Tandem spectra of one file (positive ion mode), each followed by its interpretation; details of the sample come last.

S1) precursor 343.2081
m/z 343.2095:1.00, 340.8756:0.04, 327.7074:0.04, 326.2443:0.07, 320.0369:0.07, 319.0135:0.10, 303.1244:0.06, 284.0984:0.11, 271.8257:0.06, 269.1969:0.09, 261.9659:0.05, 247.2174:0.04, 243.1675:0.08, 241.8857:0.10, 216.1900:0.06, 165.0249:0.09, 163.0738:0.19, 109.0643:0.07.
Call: Best ion formula, uncertain: C16H32NaO6+. Another ion of the same compound would help confirm this. Retention time: 301 s.

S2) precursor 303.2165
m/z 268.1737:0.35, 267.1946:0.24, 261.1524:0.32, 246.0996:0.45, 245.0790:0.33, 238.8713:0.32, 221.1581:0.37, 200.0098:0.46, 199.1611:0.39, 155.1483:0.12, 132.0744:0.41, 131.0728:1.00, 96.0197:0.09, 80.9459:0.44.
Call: Best ion formula, uncertain: C16H31O5+. Another ion of the same compound would help confirm this. Much of the strong signal is not assigned to this ion. Retention time: 302 s.

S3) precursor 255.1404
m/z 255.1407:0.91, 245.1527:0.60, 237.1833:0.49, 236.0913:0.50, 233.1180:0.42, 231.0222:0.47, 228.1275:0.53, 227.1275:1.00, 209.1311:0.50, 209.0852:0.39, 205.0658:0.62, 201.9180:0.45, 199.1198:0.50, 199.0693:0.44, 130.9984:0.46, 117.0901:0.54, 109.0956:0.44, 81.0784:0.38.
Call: Neutral losses: HCN to 228.1275. Retention time: 322 s.

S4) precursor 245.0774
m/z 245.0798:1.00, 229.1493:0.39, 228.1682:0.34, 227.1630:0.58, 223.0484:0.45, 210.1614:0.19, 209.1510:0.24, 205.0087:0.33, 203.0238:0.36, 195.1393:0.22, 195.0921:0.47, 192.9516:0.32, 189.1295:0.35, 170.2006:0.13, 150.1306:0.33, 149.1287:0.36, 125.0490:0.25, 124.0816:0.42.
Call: Composition C12H14NaO4+; not identified further. Another ion of the same compound would help confirm this. Much of the strong signal is not assigned to this ion. Retention time: 325 s.

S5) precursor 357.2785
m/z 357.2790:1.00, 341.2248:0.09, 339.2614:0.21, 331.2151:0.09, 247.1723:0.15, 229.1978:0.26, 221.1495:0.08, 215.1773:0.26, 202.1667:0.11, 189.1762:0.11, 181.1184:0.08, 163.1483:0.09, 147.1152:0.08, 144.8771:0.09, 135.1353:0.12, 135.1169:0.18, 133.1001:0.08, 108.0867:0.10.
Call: Best ion formula, uncertain: C24H37O2+. Retention time: 335 s.

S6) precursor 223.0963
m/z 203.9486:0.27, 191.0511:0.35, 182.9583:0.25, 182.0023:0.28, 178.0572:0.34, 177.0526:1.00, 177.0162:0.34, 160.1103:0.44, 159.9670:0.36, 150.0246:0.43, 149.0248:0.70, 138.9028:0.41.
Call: Likely formula C12H14O4 ([M+H]+, ion C12H15O4+). Much of the strong signal is not assigned to this ion. Retention time: 337 s.

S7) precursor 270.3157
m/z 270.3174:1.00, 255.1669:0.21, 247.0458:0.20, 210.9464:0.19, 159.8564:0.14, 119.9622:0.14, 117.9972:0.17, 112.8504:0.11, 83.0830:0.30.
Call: Best ion formula, uncertain: C18H40N+. Retention time: 344 s.

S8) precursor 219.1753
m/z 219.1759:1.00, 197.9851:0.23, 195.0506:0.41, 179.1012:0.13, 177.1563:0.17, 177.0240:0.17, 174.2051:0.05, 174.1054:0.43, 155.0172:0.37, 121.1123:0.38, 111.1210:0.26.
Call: Composition C15H23O+; not identified further. This scan alone may not settle the call. Retention time: 351 s.

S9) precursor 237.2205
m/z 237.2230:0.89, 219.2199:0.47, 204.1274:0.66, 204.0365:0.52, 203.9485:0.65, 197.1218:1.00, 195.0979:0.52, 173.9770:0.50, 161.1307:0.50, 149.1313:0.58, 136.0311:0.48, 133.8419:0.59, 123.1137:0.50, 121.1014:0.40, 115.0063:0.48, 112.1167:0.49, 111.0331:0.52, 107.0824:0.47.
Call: Best ion formula, uncertain: C16H29O+. Another ion of the same compound would help confirm this. Much of the strong signal is not assigned to this ion. Retention time: 352 s.

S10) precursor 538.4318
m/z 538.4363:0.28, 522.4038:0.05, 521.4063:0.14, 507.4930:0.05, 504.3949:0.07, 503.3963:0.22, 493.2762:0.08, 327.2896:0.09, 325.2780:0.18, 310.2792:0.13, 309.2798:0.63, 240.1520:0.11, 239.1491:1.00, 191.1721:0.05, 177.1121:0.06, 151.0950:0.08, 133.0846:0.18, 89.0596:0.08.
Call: Neutral losses: NH3 to 521.4063, H2O + NH3 to 503.3963. Small ions: 89.0596 C4H9O2+. Retention time: 402 s.

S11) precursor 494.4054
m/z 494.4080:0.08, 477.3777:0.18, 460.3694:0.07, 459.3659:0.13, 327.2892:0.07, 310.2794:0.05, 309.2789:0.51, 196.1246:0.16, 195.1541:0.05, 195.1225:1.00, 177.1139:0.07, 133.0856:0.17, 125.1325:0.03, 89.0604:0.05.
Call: Neutral losses: NH3 to 477.3777, H2O + NH3 to 459.3659. Retention time: 402 s.

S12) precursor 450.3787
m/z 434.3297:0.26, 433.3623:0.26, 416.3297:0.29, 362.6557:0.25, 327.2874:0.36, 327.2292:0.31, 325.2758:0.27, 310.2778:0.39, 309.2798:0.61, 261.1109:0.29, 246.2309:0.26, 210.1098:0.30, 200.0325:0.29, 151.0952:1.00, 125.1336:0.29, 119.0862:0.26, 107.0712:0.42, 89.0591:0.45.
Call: Best ion formula, uncertain: C24H52NO6+. Another ion of the same compound would help confirm this. Much of the strong signal is not assigned to this ion. Retention time: 404 s.

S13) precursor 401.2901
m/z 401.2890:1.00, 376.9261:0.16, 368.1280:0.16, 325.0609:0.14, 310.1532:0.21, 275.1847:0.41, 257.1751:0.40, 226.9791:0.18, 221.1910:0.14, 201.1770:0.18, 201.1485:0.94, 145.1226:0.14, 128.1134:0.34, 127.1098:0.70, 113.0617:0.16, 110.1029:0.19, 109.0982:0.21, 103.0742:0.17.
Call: Best ion formula, uncertain: C22H41O6+. Much of the strong signal is not assigned to this ion. Retention time: 406 s.

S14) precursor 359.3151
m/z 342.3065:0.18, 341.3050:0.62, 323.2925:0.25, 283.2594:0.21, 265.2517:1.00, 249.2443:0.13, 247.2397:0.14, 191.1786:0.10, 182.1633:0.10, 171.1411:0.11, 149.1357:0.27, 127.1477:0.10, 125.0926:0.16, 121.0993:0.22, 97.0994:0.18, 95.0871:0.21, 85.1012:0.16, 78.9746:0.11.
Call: Tentatively the lipid MG 18:0 (C21H42O4, [M+H]+). Retention time: 416 s.
Peak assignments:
  85.1012 C6H13+
  127.1477 C9H19+
  191.1786 C14H23+
  247.2397 C18H31+
  265.2517 C18H33O+
  323.2925 C21H39O2+
  341.3050 C21H41O3+

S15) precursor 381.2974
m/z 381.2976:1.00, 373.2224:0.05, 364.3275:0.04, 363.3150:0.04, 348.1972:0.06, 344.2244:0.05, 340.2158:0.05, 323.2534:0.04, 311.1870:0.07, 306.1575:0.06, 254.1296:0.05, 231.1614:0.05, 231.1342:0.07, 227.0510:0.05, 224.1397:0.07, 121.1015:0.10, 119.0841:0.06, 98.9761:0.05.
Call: Composition C21H42NaO4+; not identified further. Another ion of the same compound would help confirm this. Retention time: 419 s.

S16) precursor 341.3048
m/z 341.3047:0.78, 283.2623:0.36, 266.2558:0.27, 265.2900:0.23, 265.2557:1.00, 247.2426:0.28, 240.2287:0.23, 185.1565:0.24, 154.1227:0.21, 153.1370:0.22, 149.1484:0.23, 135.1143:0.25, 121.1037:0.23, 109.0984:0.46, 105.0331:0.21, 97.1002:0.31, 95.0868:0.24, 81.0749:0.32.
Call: Best ion formula, uncertain: C21H41O3+. Much of the strong signal is not assigned to this ion. Retention time: 419 s.

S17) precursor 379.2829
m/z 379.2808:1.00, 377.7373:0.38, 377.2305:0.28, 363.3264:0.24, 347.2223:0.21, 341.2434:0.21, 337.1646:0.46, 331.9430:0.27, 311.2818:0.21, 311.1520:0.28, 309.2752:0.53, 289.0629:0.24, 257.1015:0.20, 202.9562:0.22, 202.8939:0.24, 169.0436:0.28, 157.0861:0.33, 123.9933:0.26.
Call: Best ion formula, uncertain: C21H40NaO4+. Another ion of the same compound would help confirm this. Much of the strong signal is not assigned to this ion. Retention time: 428 s.

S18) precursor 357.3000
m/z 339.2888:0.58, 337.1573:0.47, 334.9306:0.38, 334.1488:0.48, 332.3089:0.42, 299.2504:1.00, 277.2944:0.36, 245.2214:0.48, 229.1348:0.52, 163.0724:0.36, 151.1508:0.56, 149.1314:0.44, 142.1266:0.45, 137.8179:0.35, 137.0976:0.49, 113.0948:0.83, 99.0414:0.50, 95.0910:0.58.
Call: Best ion formula, uncertain: C21H41O4+. Much of the strong signal is not assigned to this ion. Retention time: 429 s.

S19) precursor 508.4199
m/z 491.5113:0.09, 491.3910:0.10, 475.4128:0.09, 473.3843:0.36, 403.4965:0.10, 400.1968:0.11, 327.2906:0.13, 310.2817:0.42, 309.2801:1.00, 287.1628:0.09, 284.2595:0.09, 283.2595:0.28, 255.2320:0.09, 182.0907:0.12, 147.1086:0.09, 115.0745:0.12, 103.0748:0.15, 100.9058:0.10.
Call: Best ion formula, uncertain: C27H58NO7+. Another ion of the same compound would help confirm this. Much of the strong signal is not assigned to this ion. Retention time: 436 s.

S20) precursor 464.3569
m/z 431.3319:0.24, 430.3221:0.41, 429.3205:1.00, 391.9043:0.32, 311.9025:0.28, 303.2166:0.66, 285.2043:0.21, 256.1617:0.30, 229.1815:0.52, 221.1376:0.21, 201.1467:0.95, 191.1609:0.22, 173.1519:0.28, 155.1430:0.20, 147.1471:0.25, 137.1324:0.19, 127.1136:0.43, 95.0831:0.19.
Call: Neutral losses: H2O + NH3 to 429.3205. Small ions: 137.1324 C10H17+. Retention time: 442 s.

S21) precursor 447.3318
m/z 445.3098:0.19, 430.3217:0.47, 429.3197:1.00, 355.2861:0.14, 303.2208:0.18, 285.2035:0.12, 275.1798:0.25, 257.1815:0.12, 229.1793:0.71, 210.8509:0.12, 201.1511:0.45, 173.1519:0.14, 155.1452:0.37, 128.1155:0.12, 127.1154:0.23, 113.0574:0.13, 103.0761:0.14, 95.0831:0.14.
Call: Neutral losses: H2O to 429.3197. Retention time: 443 s.

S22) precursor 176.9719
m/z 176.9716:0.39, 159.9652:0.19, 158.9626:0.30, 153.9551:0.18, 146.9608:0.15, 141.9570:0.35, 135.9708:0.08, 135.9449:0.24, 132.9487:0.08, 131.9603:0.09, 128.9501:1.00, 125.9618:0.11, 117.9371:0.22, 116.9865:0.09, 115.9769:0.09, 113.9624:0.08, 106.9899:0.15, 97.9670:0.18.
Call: Best ion formula, uncertain: CH7O6P2+. Retention time: 601 s.
Peak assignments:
  128.9501 H3O4P2+
  146.9608 H5O5P2+
  176.9716 precursor
Structure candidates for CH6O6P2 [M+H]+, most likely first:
  Medronic acid, O=P(O)(O)CP(=O)(O)O (0.50)
  not listed (0.50)

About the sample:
Organism listed for the study: Homo sapiens
Acquired on: maXis
Preparation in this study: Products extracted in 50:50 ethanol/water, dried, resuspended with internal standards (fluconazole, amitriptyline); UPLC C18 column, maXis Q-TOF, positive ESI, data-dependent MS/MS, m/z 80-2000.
Material: personal beauty product
Method: UPLC-Q-TOF maXis positive mode
Title: Personal Beauty products used during T0 and T7-T9
